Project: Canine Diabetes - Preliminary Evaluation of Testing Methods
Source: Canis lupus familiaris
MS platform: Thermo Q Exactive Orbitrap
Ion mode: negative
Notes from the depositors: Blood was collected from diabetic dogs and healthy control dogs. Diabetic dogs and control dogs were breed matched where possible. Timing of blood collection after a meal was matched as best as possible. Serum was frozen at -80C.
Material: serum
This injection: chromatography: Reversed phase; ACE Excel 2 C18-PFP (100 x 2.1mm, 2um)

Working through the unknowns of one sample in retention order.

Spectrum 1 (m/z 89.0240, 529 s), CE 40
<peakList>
  <p mz="59.013" intensity="0.136" label="C2H3O2- (CH2O lost)"/>
  <p mz="60.993" intensity="0.930" label="CHO3- (C2H4 lost)"/>
  <p mz="89.024" intensity="1.000" label="precursor"/>
</peakList>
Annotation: Likely formula C3H6O3 ([M-H]-, ion C3H5O3-). A better scan would help confirm this. The spectrum may be mixed.
Possible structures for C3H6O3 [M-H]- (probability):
Methoxyacetic acid, COCC(=O)O 0.14
2-hydroperoxypropanal, CC(C=O)OO 0.11
oxetane-2,2-diol, OC1(O)CCO1 0.10
Glyceraldehyde, O=CC(O)CO 0.06
3-hydroxypropionic acid, O=C(O)CCO 0.05
other 0.54

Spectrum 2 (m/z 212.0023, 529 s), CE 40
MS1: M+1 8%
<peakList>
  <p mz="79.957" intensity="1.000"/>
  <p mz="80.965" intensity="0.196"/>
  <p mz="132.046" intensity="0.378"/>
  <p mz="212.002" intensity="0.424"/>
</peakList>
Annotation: Likely inorganic or metal-containing ion.

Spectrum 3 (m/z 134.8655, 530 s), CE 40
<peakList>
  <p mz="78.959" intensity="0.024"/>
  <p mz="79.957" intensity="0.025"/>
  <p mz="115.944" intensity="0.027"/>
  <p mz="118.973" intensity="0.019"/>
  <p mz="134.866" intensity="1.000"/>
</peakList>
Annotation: Likely inorganic or metal-containing ion.

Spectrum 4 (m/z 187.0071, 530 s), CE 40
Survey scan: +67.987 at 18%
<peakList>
  <p mz="63.947" intensity="0.074"/>
  <p mz="74.087" intensity="0.065"/>
  <p mz="79.957" intensity="0.446"/>
  <p mz="107.050" intensity="1.000" label="C7H7O- (SO3 lost)"/>
  <p mz="127.935" intensity="0.075"/>
  <p mz="153.173" intensity="0.071"/>
  <p mz="187.007" intensity="0.341" label="precursor"/>
</peakList>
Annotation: Tentatively p-Cresol sulfate, Cc1ccc(OS(=O)(=O)O)cc1 (C7H8O4S, [M-H]-).
Possible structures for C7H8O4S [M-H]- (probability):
p-Cresol sulfate, Cc1ccc(OS(=O)(=O)O)cc1 0.61
o-cresol sulfate, Cc1ccccc1OS(=O)(=O)O 0.08
(3-methylphenyl) hydrogen sulfate, Cc1cccc(OS(=O)(=O)O)c1 0.04
other 0.27

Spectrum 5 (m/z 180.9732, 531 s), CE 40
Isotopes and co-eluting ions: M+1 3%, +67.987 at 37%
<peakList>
  <p mz="68.995" intensity="0.462" label="CF3-"/>
  <p mz="80.057" intensity="0.052"/>
  <p mz="83.025" intensity="0.050"/>
  <p mz="86.986" intensity="0.238" label="CHFNaO2- (C2F2O2 lost)"/>
  <p mz="92.920" intensity="0.894"/>
  <p mz="92.994" intensity="1.000"/>
  <p mz="112.986" intensity="0.967" label="C2F3O2- (CHNaO2 lost)"/>
  <p mz="136.910" intensity="0.110"/>
  <p mz="136.984" intensity="0.859" label="C2HF3NaO2- (CO2 lost)"/>
  <p mz="180.974" intensity="0.083" label="precursor"/>
</peakList>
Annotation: Likely Trifluoroacetic acid, O=C(O)C(F)(F)F (C2HF3O2, [M-H+HCOONa]-). This ion alone may not settle the call.

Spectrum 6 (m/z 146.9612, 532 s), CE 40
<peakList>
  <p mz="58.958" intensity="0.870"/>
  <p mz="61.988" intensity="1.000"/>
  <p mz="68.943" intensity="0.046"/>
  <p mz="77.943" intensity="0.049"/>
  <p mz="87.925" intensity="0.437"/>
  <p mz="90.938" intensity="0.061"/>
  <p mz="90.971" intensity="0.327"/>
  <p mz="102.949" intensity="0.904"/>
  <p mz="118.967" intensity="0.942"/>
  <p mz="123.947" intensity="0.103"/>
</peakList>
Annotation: Likely inorganic or metal-containing ion. The spectrum may be mixed.

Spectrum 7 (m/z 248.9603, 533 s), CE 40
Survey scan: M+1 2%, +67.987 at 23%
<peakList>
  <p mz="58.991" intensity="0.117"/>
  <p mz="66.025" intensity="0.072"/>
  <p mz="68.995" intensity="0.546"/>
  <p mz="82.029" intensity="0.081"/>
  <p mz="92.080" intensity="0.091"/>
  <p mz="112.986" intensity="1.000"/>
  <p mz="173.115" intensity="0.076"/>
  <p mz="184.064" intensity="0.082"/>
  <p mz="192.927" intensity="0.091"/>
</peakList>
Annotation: Likely inorganic or metal-containing ion. A better scan would help confirm this.

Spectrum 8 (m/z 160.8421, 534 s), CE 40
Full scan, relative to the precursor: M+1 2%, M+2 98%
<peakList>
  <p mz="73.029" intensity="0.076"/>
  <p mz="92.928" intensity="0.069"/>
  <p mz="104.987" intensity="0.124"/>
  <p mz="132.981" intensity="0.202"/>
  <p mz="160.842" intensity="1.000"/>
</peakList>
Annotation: Likely inorganic or metal-containing ion.

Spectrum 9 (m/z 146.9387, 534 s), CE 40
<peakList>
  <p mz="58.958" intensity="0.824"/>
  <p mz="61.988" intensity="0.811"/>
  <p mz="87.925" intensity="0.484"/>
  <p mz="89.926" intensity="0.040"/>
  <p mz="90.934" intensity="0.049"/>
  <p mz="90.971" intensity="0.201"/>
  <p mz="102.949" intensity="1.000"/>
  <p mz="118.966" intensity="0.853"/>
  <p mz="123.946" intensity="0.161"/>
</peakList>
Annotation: Likely inorganic or metal-containing ion.

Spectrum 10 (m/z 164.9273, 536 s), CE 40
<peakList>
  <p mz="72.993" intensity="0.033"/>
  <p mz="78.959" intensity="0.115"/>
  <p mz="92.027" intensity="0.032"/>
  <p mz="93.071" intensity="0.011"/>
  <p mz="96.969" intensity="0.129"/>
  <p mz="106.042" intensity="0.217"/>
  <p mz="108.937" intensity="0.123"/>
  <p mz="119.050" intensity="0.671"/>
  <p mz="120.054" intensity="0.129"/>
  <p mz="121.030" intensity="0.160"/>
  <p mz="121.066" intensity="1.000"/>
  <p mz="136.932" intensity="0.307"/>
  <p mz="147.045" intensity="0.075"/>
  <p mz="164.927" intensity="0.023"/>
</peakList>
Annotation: Likely inorganic or metal-containing ion. A better scan would help confirm this. The spectrum may be mixed.

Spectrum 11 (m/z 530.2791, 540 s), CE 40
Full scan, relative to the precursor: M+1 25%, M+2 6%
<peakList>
  <p mz="79.957" intensity="0.114"/>
  <p mz="124.008" intensity="0.179" label="C2H6NO3S-"/>
  <p mz="185.221" intensity="0.045"/>
  <p mz="372.423" intensity="0.052"/>
  <p mz="385.930" intensity="0.048"/>
  <p mz="530.278" intensity="1.000" label="precursor"/>
</peakList>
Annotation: Best ion formula, uncertain: C26H44NO8S-.
Possible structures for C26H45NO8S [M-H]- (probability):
CC(CCC(=O)NCCS(=O)(=O)O)C1CCC2(O)C3C(O)CC4CC(O)CC(O)C4(C)C3CCC12C 0.37
CC(CC(O)C=O)C1CC(O)C2C3C(O)CC4CC(O)(NCCS(=O)(=O)O)CCC4(C)C3CCC12C 0.14
CCC12CCC(O)CC1C(O)C(O)C1C3CCC(C(C)CCC(=O)NCCS(=O)(=O)O)C3C(O)CC12 0.08
CC(CCC(=O)NCCS(=O)(=O)O)C1CCC2C3C(O)CC4C(O)C(O)CCC4(C)C3CC(O)C12C 0.07
CC(CC(O)C(=O)NCCS(=O)(=O)O)C1CC(O)C2C3C(O)CC4CC(O)CCC4(C)C3CCC12C 0.04
other 0.30

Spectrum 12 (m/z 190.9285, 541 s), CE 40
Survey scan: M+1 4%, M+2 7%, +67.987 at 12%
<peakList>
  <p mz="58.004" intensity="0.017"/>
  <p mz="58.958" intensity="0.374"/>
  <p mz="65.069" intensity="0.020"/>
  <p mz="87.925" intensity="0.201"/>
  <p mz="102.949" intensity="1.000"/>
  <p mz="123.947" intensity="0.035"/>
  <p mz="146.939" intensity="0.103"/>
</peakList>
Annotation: Likely inorganic or metal-containing ion.

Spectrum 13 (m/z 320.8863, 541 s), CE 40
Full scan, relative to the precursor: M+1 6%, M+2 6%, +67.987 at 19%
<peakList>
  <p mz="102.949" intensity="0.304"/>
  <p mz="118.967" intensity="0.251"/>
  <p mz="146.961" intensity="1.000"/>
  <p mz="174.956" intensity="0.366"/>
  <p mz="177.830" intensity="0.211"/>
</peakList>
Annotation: Likely inorganic or metal-containing ion.

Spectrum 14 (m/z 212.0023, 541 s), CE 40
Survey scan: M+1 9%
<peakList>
  <p mz="52.955" intensity="0.154"/>
  <p mz="64.001" intensity="0.181"/>
  <p mz="79.957" intensity="1.000"/>
  <p mz="80.965" intensity="0.266" label="HO3S-"/>
  <p mz="132.046" intensity="0.268" label="C8H6NO- (SO3 lost)"/>
</peakList>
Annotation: [M-H]- of C8H7NO4S; a weak lead is Indoxyl sulfate, O=S(=O)(O)Oc1c[nH]c2ccccc12 or something close to it.
Possible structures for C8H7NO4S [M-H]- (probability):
Indoxyl sulfate, O=S(=O)(O)Oc1c[nH]c2ccccc12 0.48
other 0.52

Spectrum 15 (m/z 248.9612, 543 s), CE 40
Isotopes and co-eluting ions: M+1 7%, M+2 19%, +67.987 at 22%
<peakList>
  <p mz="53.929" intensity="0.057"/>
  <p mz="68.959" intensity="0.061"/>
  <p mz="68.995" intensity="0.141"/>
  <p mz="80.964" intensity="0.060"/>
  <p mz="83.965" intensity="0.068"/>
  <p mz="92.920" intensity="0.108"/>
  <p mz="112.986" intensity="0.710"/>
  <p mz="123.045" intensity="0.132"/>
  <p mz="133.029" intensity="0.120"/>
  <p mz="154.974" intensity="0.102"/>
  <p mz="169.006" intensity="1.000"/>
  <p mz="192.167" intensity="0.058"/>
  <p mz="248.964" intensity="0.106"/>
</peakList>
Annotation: Likely inorganic or metal-containing ion. A better scan would help confirm this.

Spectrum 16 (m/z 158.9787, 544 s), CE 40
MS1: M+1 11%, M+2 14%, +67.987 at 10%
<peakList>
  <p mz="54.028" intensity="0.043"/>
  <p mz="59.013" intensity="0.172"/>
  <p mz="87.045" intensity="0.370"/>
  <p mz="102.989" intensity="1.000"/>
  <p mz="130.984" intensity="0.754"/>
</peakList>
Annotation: Mass differences fit CO to 130.984.

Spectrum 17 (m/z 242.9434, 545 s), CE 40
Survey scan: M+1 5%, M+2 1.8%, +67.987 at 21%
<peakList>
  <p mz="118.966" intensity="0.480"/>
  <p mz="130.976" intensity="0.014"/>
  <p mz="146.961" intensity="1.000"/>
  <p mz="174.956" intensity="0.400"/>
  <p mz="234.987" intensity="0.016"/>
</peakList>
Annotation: Likely inorganic or metal-containing ion. A better scan would help confirm this.

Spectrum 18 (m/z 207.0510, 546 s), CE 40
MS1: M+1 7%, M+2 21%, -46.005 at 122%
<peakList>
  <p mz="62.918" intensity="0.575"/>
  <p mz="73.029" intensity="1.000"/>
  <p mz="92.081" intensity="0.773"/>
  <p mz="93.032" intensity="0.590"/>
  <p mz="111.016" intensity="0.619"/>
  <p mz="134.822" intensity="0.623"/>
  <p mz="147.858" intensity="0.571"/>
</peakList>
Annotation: Best ion formula, uncertain: C7H11O7-. Some main peaks are unassigned, so the spectrum may be mixed.

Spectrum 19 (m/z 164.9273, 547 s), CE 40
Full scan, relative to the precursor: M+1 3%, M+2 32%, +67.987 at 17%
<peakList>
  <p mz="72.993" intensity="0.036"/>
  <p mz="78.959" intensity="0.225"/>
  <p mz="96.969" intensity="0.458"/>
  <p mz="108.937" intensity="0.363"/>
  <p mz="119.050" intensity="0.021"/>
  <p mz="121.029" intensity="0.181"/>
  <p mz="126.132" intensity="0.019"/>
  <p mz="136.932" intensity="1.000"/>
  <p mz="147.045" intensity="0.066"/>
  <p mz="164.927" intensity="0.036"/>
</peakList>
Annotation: Likely inorganic or metal-containing ion.

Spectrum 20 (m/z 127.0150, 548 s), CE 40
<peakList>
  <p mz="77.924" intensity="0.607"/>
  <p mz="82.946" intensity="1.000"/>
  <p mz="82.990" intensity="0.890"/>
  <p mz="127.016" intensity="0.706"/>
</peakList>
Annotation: Best ion formula, uncertain: C4H3N2O3-. The spectrum may be mixed.

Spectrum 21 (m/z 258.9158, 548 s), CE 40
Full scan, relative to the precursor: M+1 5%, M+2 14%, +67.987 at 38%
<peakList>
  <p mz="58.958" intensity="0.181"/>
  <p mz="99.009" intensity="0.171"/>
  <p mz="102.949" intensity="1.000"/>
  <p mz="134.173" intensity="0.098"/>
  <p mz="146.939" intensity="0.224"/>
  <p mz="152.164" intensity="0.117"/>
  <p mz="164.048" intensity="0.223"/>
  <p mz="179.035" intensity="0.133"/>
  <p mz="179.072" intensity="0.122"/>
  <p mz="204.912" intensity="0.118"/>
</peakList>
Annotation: Likely inorganic or metal-containing ion.

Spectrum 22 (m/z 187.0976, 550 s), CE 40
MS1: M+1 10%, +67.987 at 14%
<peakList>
  <p mz="52.938" intensity="0.076"/>
  <p mz="107.050" intensity="0.099" label="C7H7O- (C2H8O3 lost)"/>
  <p mz="125.097" intensity="1.000" label="C8H13O- (CH2O3 lost)"/>
  <p mz="143.108" intensity="0.098" label="C8H15O2- (CO2 lost)"/>
  <p mz="144.046" intensity="0.884"/>
  <p mz="187.098" intensity="0.450" label="precursor"/>
</peakList>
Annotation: Likely formula C9H16O4 ([M-H]-, ion C9H15O4-).
Possible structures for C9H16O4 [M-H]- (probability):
Azelaic acid, O=C(O)CCCCCCCC(=O)O 0.30
other 0.70

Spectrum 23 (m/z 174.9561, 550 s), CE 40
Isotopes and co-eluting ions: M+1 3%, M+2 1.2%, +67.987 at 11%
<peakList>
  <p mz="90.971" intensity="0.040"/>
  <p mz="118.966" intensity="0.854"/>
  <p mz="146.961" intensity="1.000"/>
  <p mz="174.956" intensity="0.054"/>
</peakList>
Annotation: Probably not a sample metabolite as such: calcium adduct ion, CaC3H3O6-.

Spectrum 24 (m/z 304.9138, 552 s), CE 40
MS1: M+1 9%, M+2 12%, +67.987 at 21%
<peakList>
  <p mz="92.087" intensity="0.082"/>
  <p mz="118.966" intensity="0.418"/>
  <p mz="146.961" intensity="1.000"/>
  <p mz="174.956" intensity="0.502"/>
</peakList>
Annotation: Likely inorganic or metal-containing ion.

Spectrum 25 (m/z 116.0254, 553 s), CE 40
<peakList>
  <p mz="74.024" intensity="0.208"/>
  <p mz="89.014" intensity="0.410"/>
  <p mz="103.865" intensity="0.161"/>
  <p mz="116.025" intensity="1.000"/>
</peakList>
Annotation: Likely formula C6H3N3 ([M-H]-, ion C6H2N3-). The spectrum may be mixed.
